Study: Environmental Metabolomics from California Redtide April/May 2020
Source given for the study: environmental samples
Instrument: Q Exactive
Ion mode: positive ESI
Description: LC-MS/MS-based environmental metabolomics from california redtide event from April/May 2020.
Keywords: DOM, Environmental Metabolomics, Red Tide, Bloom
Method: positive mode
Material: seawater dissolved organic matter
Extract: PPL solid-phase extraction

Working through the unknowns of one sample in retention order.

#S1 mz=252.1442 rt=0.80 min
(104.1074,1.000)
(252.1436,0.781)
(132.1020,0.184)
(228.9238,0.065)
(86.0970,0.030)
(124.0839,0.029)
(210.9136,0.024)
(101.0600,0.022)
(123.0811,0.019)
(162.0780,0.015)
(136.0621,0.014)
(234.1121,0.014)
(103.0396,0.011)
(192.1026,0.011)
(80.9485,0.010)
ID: Likely formula C10H22NO6 ([M]+, ion C10H22NO6+). Estimated probability 0.79.
Peaks:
104.1074: C5H14NO+ (C5H8O5 lost)
132.1020: C6H14NO2+ (C4H8O4 lost)
252.1436: C10H22NO6+ precursor
Structure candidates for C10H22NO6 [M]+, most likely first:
C[N+](C)(C)CCOC(=O)C(O)C(O)C(O)CO (in silico), p=0.20
not listed, p=0.80

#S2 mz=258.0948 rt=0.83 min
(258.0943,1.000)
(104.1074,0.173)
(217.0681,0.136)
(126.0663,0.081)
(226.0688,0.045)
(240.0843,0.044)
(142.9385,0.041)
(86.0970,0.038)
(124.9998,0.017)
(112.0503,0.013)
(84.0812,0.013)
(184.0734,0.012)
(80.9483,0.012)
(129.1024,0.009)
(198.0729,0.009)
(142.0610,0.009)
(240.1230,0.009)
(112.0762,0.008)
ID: Best ion formula, uncertain: C9H17NNaO6+. Another ion of the same compound would help confirm this. Estimated probability 0.65.
Peaks:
84.0812: C5H10N+ (C4H7NaO6 lost)
86.0970: C5H12N+ (C4H5NaO6 lost)
104.1074: C5H14NO+ (C4H3NaO5 lost)
112.0762: C6H10NO+ (C3H7NaO5 lost)
217.0681: C7H14NaO6+ (C2H3N lost)
226.0688: C8H13NNaO5+ (CH4O lost)
240.0843: C9H15NNaO5+ (H2O lost)
258.0943: C9H17NNaO6+ precursor

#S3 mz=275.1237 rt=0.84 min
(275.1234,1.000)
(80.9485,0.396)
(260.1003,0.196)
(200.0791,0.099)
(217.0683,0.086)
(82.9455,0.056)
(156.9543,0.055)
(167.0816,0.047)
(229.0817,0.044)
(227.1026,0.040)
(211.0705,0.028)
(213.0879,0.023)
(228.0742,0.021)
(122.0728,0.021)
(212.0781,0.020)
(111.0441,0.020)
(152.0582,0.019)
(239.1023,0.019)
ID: Likely formula C11H18N2O6 ([M+H]+, ion C11H19N2O6+).

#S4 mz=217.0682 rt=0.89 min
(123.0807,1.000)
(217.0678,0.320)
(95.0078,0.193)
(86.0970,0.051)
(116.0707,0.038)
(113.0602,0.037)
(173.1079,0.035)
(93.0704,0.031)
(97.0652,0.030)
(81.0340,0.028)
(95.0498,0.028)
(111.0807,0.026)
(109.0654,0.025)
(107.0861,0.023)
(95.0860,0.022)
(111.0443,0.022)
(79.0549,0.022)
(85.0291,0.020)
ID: Best ion formula, uncertain: C7H14NaO6+. A better scan would help confirm this.

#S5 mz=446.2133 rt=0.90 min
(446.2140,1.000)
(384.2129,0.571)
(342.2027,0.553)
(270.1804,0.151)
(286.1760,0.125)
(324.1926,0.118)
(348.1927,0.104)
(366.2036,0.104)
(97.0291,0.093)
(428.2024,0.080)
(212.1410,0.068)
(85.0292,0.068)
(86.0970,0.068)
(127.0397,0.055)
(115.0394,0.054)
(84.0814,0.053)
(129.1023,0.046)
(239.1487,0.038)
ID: Formula candidates: C19H32N3O9+ 0.69. The first would be C19H31N3O9 as [M+H]+. Assuming C19H32N3O9+: assigned ions: 384.2129 C18H30N3O6+, 366.2036 C18H28N3O5+, 348.1927 C18H26N3O4+, 342.2027 C16H28N3O5+, 324.1926 C16H26N3O4+, 286.1760 C13H24N3O4+, 239.1487 C10H23O6+, 129.1023 C6H13N2O+, 127.0397 C6H7O3+, 115.0394 C5H7O3+, 97.0291 C5H5O2+, 86.0970 C5H12N+, 85.0292 C4H5O2+, 84.0814 C5H10N+. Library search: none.

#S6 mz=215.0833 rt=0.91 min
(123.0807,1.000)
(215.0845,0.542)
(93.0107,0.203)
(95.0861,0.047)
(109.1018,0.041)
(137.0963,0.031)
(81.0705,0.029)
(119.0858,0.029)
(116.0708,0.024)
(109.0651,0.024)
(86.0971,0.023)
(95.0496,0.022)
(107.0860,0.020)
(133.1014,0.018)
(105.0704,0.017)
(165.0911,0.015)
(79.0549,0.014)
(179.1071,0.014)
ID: Formula candidates: C11H16ClO2+ 0.40. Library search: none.

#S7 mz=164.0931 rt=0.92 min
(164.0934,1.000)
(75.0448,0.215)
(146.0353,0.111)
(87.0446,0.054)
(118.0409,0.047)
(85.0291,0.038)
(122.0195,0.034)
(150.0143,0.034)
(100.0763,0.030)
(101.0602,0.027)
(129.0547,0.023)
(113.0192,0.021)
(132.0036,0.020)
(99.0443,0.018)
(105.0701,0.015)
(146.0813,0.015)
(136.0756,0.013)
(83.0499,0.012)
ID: Best ion formula, uncertain: C7H10N5+. The call may need more than this one scan.

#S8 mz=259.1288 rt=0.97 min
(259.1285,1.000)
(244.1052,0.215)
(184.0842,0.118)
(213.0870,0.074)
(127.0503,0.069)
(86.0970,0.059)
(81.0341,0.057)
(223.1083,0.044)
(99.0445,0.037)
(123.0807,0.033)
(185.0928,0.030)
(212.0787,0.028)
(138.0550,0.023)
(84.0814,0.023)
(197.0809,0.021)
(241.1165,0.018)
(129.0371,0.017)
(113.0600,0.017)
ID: Likely formula C11H18N2O5 ([M+H]+, ion C11H19N2O5+). Estimated probability 0.90.
Peaks:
81.0341: C5H5O+ (C6H14N2O4 lost)
84.0814: C5H10N+ (C6H9NO5 lost)
86.0970: C5H12N+ (C6H7NO5 lost)
99.0445: C5H7O2+ (C6H12N2O3 lost)
113.0600: C6H9O2+ (C5H10N2O3 lost)
127.0503: C5H7N2O2+ (C6H12O3 lost)
138.0550: C7H8NO2+ (C4H11NO3 lost)
184.0842: C8H12N2O3+•
185.0928: C8H13N2O3+ (C3H6O2 lost)
197.0809: C10H13O4+ (CH6N2O lost)
212.0787: C9H12N2O4+•
213.0870: C9H13N2O4+ (C2H6O lost)
223.1083: C11H15N2O3+ (2 H2O lost)
244.1052: C10H16N2O5+•
259.1285: C11H19N2O5+ precursor

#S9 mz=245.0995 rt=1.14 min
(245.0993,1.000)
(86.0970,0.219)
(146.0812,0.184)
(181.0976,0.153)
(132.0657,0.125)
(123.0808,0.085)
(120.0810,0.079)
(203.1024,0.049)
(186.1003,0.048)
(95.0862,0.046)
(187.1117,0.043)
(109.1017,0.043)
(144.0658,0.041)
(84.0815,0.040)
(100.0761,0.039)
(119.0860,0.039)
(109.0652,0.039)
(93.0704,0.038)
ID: Fragments with one fitting formula: 120.0810 C8H10N+, 119.0860 C9H11+, 109.0652 C7H9O+, 100.0761 C5H10NO+, 95.0862 C7H11+, 93.0704 C7H9+, 86.0970 C5H12N+. Formula: undetermined. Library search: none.

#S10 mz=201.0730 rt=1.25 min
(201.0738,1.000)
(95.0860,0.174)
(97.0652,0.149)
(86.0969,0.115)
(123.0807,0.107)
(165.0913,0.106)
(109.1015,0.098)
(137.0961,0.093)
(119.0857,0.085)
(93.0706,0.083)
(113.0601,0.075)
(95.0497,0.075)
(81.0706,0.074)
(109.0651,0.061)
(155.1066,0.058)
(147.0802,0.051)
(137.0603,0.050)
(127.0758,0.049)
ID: Formula: undetermined. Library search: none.

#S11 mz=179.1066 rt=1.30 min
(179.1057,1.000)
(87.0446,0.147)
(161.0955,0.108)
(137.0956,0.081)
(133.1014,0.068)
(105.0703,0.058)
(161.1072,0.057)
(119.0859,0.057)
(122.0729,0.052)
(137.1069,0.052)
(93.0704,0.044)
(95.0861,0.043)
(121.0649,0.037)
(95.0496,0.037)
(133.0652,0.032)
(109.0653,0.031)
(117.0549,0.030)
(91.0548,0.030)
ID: Precursor loses H2O to 161.0955, C2H6O to 133.0652, C2H4O2 to 119.0859. Fragments with one fitting formula: 121.0649 C8H9O+, 119.0859 C9H11+, 109.0653 C7H9O+, 105.0703 C8H9+, 95.0861 C7H11+, 95.0496 C6H7O+, 93.0704 C7H9+, 91.0548 C7H7+, 87.0446 C4H7O2+. Formula: undetermined. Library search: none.

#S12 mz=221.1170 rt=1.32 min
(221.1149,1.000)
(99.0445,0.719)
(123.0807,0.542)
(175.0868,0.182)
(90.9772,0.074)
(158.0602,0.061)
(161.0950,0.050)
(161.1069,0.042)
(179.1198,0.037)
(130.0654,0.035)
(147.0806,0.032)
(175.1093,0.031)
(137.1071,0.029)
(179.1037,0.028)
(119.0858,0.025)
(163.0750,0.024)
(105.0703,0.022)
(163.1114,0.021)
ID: Formula candidates: C13H17O3+ 0.77. Assuming C13H17O3+: assigned ions: 147.0806 C10H11O+, 99.0445 C5H7O2+. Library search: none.

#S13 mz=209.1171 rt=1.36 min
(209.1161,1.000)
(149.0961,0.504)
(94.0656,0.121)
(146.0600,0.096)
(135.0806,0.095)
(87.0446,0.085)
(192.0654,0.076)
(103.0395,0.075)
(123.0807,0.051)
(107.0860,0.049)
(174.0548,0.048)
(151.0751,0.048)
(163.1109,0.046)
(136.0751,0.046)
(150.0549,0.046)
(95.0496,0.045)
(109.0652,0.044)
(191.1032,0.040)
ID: Formula candidates: C12H17O3+ 0.90. Assuming C12H17O3+: fragment formulas: 151.0751 C9H11O2+, 109.0652 C7H9O+, 107.0860 C8H11+, 103.0395 C4H7O3+, 95.0496 C6H7O+, 87.0446 C4H7O2+. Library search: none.

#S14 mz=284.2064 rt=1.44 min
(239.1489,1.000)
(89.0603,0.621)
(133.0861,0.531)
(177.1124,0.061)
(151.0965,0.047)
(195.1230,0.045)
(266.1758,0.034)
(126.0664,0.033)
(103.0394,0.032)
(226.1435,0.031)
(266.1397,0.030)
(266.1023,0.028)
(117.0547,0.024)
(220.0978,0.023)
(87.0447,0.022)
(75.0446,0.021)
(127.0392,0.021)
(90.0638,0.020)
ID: [M+NH4]+ of C12H26O6; best candidate, uncertain: 3,6,9,12,15-Pentaoxaheptadecan-1-ol, CCOCCOCCOCCOCCOCCO. Class: Organooxygen compounds. Estimated probability 0.53.
Peaks:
89.0603: C4H9O2+ (C8H21NO4 lost)
151.0965: C6H15O4+ (C6H15NO2 lost)
195.1230: C8H19O5+ (C4H11NO lost)
239.1489: C10H23O6+ (C2H7N lost)
Structure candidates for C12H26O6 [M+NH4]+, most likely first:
3,6,9,12,15-Pentaoxaheptadecan-1-ol, CCOCCOCCOCCOCCOCCO, p=0.53
not listed, p=0.47

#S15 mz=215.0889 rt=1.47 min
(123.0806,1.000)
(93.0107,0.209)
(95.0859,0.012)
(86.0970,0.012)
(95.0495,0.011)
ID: Formula candidates: C8H16NaO5+ 0.13. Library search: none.

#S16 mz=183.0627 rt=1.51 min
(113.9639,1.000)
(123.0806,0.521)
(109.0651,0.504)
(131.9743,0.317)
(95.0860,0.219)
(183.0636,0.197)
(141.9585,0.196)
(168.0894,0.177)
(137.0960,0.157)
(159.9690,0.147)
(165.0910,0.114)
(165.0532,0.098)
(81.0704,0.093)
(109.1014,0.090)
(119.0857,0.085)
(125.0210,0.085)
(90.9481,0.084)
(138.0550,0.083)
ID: Likely formula C7H12O4 ([M+Na]+, ion C7H12NaO4+). Some main peaks are unassigned, so the spectrum may be mixed.

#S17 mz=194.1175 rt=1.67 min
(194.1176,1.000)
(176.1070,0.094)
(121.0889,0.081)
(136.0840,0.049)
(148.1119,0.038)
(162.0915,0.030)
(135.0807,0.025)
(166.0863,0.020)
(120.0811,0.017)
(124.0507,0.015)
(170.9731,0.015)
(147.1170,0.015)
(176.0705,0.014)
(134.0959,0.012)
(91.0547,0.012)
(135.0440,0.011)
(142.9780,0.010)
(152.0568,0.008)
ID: Likely formula C11H15NO2 ([M+H]+, ion C11H16NO2+). Estimated probability 0.84.
Peaks:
91.0547: C7H7+ (C4H9NO2 lost)
120.0811: C8H10N+ (C3H6O2 lost)
134.0959: C9H12N+ (C2H4O2 lost)
135.0440: C8H7O2+ (C3H9N lost)
148.1119: C10H14N+ (CH2O2 lost)
162.0915: C10H12NO+ (CH4O lost)
166.0863: C9H12NO2+ (C2H4 lost)
176.1070: C11H14NO+ (H2O lost)
194.1176: C11H16NO2+ precursor

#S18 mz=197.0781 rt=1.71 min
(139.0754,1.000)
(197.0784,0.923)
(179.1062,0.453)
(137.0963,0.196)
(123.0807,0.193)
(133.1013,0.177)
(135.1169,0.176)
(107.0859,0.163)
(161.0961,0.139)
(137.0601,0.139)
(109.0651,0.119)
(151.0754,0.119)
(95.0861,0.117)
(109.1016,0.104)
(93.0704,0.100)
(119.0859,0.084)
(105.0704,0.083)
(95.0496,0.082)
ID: Likely formula C8H14O4 ([M+Na]+, ion C8H14NaO4+). Estimated probability 0.72.
Peaks:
93.0704: C7H9+ (CH5NaO4 lost)
95.0496: C6H7O+ (C2H7NaO3 lost)
95.0861: C7H11+ (CH3NaO4 lost)
105.0704: C8H9+ (H5NaO4 lost)
109.0651: C7H9O+ (CH5NaO3 lost)
137.0601: C8H9O2+ (H5NaO2 lost)
139.0754: C8H11O2+ (H3NaO2 lost)
197.0784: C8H14NaO4+ precursor

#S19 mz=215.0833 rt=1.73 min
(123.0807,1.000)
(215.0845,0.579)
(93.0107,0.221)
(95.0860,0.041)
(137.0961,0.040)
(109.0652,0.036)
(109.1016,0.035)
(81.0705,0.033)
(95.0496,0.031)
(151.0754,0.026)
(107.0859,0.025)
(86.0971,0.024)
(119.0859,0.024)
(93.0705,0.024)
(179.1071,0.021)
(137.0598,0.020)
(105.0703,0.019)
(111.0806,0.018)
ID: Formula candidates: C11H16ClO2+ 0.40. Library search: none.

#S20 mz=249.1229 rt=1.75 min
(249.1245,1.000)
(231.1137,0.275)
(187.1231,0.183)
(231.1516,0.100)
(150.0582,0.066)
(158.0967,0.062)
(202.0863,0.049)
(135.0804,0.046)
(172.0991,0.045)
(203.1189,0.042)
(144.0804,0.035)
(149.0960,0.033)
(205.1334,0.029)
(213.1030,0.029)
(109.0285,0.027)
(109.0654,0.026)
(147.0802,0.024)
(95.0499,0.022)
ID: Likely formula C13H16N2O3 ([M+H]+, ion C13H17N2O3+). Estimated probability 0.73.
Peaks:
95.0499: C6H7O+ (C7H10N2O2 lost)
109.0285: C6H5O2+ (C7H12N2O lost)
109.0654: C7H9O+ (C6H8N2O2 lost)
144.0804: C10H10N+ (C3H7NO3 lost)
147.0802: C10H11O+ (C3H6N2O2 lost)
158.0967: C11H12N+ (C2H5NO3 lost)
172.0991: C11H12N2+•
187.1231: C12H15N2+ (CH2O3 lost)
202.0863: C12H12NO2+ (CH5NO lost)
203.1189: C12H15N2O+ (CH2O2 lost)
205.1334: C12H17N2O+ (CO2 lost)
213.1030: C13H13N2O+ (2 H2O lost)
231.1137: C13H15N2O2+ (H2O lost)
249.1245: C13H17N2O3+ precursor

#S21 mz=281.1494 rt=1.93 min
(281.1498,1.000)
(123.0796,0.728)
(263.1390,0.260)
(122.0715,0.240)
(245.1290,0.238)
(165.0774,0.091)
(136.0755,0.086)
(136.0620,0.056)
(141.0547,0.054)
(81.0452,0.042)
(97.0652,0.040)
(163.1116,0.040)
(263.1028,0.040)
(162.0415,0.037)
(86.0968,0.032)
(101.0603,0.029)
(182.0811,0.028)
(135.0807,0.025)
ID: The ion is C14H21N2O4+. A better scan would help confirm this.

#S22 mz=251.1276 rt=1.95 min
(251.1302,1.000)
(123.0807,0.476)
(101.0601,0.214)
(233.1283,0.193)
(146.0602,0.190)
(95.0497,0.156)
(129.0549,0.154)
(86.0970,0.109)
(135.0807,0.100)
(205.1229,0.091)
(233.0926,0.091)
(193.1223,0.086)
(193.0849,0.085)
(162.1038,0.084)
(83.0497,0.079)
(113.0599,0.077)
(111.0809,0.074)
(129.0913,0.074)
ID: Precursor loses CH2O2 to 205.1229. Fragments with one fitting formula: 129.0913 C7H13O2+, 129.0549 C6H9O3+, 113.0599 C6H9O2+, 111.0809 C7H11O+, 101.0601 C5H9O2+, 95.0497 C6H7O+, 86.0970 C5H12N+, 83.0497 C5H7O+. Formula: undetermined. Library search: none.

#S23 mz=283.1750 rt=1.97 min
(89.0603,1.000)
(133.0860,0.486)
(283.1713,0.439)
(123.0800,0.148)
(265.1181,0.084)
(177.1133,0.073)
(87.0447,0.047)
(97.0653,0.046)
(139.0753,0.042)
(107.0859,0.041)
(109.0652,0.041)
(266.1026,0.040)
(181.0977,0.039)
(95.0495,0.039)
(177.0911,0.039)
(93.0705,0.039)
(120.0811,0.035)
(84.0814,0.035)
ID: [M+H]+ of C12H26O7, probably Hexaethylene glycol, OCCOCCOCCOCCOCCOCCO. Estimated probability 0.79.
Peaks:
87.0447: C4H7O2+ (C8H20O5 lost)
89.0603: C4H9O2+ (C8H18O5 lost)
97.0653: C6H9O+ (C6H18O6 lost)
107.0859: C8H11+ (C4H16O7 lost)
109.0652: C7H9O+ (C5H18O6 lost)
139.0753: C8H11O2+ (C4H16O5 lost)
177.1133: C8H17O4+ (C4H10O3 lost)
Structure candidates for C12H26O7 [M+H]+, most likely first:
Hexaethylene glycol, OCCOCCOCCOCCOCCOCCO, p=0.79
not listed, p=0.21

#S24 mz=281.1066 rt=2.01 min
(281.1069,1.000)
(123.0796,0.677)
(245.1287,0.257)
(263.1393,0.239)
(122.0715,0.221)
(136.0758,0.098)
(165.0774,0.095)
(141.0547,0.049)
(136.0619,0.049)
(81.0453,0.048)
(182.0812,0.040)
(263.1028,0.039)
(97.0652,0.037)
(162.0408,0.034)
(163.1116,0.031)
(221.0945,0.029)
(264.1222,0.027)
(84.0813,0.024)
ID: Best ion formula, uncertain: C12H17N4O2S+. Estimated probability 0.72.
Peaks:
81.0453: C4H5N2+
97.0652: C6H9O+ (C6H8N4OS lost)
122.0715: C6H8N3+ (C6H9NO2S lost)
136.0758: C8H10NO+ (C4H7N3OS lost)
165.0774: C7H9N4O+ (C5H8OS lost)
281.1069: C12H17N4O2S+ precursor
Structure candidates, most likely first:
Cc1ncc(Cn2c(C)c(CCO)sc2=O)c(N)n1 as [M+H]+, p=0.37
Cc1ncc(C[n+]2csc(C(O)CO)c2C)c(N)n1 as [M]+, p=0.09
not listed, p=0.54

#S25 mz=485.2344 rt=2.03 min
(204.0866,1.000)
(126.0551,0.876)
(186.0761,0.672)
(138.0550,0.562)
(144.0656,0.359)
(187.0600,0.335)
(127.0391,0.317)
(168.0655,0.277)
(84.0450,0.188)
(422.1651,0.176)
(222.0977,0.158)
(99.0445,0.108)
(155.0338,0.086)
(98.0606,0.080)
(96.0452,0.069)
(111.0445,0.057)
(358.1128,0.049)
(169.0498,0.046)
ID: Fragments with one fitting formula: 168.0655 C8H10NO3+, 144.0656 C6H10NO3+, 138.0550 C7H8NO2+, 127.0391 C6H7O3+, 126.0551 C6H8NO2+, 111.0445 C6H7O2+, 99.0445 C5H7O2+, 98.0606 C5H8NO+, 84.0450 C4H6NO+. Formula candidates: C19H37N2O12+ 0.14. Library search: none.
